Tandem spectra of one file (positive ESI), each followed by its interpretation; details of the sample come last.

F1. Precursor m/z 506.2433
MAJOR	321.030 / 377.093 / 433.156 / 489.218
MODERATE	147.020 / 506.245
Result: C23H42NO7P2+; most likely C23H38O7P2 as [M+NH4]+. No structure assigned. Estimated probability 0.81. Eluted at 2.0 min.
Peaks:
  147.020 C5H8O3P+
  321.030 C11H15O7P2+
  377.093 C15H23O7P2+
  433.156 C19H31O7P2+ (loss of C4H11N)
  489.218 C23H39O7P2+ (loss of NH3)
  506.245 C23H42NO7P2+ precursor
Chance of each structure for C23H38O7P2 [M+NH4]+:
  CC(C)(C)c1cc(C(C)(C)C)c(OP2OCC3(CO2)COP(=O)(O)OC3)c(C(C)(C)C)c1 (in silico) (0.18)
  other (0.82)

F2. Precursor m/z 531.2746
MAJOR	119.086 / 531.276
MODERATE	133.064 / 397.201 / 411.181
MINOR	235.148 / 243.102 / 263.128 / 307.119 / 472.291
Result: Best ion formula, uncertain: C33H39O6+. Another ion of the same compound would help confirm this. Estimated probability 0.63. Eluted at 2.0 min.
Peaks:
  119.086 C9H11+
  133.064 C9H9O+
  235.148 C18H19+
  243.102 C15H15O3+
  263.128 C15H19O4+
  307.119 C16H19O6+
  397.201 C24H29O5+
  411.181 C24H27O6+
  531.276 C33H39O6+ precursor

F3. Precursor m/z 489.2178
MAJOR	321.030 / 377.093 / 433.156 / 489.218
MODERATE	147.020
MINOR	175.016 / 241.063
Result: Best ion formula, uncertain: C23H39O7P2+. Another ion of the same compound would help confirm this. Estimated probability 0.80. Eluted at 2.1 min.
Peaks:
  147.020 C5H8O3P+
  321.030 C11H15O7P2+
  377.093 C15H23O7P2+
  433.156 C19H31O7P2+ (loss of C4H8)
  489.218 C23H39O7P2+ precursor

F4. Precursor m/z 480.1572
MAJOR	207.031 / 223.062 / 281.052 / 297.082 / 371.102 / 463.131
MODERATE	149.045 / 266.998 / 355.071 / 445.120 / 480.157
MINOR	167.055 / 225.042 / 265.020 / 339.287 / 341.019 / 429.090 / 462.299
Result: Neutral losses: NH3 to 463.131, H2O + NH3 to 445.120. No confident formula. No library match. Eluted at 2.1 min.

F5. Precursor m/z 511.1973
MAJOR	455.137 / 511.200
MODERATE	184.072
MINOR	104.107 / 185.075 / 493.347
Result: Best ion formula, uncertain: C23H38NaO7P2+. Another ion of the same compound would help confirm this. Estimated probability 0.71. Eluted at 2.1 min.
Peaks:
  184.072 C9H12O4+•
  455.137 C19H30NaO7P2+ (loss of C4H8)
  511.200 C23H38NaO7P2+ precursor

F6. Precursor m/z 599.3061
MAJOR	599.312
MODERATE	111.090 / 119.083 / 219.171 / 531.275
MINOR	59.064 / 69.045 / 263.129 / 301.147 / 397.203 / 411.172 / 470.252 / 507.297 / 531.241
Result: Neutral losses: C5H8 to 531.241. Fragments with one fitting formula: 69.045 C3H5N2+. No confident formula. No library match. Eluted at 2.1 min.

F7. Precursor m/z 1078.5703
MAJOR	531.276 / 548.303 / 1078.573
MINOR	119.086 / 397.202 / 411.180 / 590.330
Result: Best ion formula, uncertain: C66H80NO12+. Another ion of the same compound would help confirm this. Much of the strong signal is not assigned to this ion. Eluted at 2.1 min.

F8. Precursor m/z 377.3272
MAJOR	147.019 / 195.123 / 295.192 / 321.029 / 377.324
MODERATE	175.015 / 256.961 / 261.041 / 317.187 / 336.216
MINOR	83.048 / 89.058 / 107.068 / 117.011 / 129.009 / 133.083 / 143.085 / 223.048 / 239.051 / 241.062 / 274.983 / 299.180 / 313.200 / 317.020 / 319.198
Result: Best ion formula, uncertain: C21H45O5+. Eluted at 2.2 min.

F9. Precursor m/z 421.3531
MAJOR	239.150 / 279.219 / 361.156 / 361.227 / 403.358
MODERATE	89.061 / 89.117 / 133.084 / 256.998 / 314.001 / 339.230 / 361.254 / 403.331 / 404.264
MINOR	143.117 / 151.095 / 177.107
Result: Best ion formula, uncertain: C23H49O6+. A better scan would help confirm this. Eluted at 2.2 min.

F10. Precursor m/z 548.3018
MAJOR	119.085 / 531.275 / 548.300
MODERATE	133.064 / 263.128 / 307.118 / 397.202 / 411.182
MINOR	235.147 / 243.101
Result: C33H42NO6+; most likely C33H38O6 as [M+NH4]+. No structure assigned. Estimated probability 0.90. Eluted at 2.2 min.
Peaks:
  119.085 C9H11+
  133.064 C9H9O+
  235.147 C18H19+
  263.128 C15H19O4+
  307.118 C16H19O6+
  397.202 C24H29O5+
  411.182 C24H27O6+
  531.275 C33H39O6+ (loss of NH3)
  548.300 C33H42NO6+ precursor

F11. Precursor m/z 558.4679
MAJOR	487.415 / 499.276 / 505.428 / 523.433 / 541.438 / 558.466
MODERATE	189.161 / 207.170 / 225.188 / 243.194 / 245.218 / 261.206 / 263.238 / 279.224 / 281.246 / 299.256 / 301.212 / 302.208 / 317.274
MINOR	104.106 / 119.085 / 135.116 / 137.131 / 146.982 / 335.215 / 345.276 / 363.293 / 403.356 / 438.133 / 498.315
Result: Neutral losses: NH3 to 541.438. Fragments with one fitting formula: 104.106 C5H14NO+. No confident formula. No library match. Eluted at 2.2 min.

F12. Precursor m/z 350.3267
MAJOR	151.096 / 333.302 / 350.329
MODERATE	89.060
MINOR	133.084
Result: Tentatively 2-[2-(2-tridecoxyethoxy)ethoxy]ethanol, CCCCCCCCCCCCCOCCOCCOCCO or a related isomer (C19H40O4, [M+NH4]+). Class: Organooxygen compounds. Estimated probability 0.51. Eluted at 2.2 min.
Peaks:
  151.096 C6H15O4+
  350.329 C19H44NO4+ precursor
Chance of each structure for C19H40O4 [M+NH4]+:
  2-[2-(2-tridecoxyethoxy)ethoxy]ethanol, CCCCCCCCCCCCCOCCOCCOCCO (0.51)
  other (0.49)

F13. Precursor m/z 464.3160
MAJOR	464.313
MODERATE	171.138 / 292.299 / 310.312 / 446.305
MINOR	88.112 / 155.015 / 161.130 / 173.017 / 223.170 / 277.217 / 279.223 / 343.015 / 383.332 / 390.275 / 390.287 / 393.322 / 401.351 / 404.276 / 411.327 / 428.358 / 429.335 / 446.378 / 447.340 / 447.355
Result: Likely the lipid LPE O-18:2 (C23H46NO6P, [M+H]+). Eluted at 2.2 min.

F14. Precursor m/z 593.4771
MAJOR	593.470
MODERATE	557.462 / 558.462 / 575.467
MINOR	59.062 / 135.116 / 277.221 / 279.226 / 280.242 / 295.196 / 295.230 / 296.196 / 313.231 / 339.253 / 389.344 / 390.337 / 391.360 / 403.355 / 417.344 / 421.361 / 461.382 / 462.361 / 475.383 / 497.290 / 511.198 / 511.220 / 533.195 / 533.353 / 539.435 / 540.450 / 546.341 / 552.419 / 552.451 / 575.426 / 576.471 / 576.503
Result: Neutral losses: H2O to 575.467. Fragments with one fitting formula: 135.116 C10H15+. No confident formula. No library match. Eluted at 2.2 min.

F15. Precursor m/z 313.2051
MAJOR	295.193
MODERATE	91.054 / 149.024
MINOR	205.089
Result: Neutral losses: H2O to 295.193. Fragments with one fitting formula: 91.054 C7H7+. No confident formula. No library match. Eluted at 2.2 min.

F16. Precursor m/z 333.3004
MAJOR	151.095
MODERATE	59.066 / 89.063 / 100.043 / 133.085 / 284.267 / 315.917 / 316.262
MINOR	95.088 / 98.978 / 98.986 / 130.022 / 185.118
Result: Best ion formula, uncertain: C19H41O4+. A better scan would help confirm this. Eluted at 2.2 min.

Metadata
Sample metadata: run type: pooled QC; method: reversed-phase LC-MS QTOF positive mode
Title: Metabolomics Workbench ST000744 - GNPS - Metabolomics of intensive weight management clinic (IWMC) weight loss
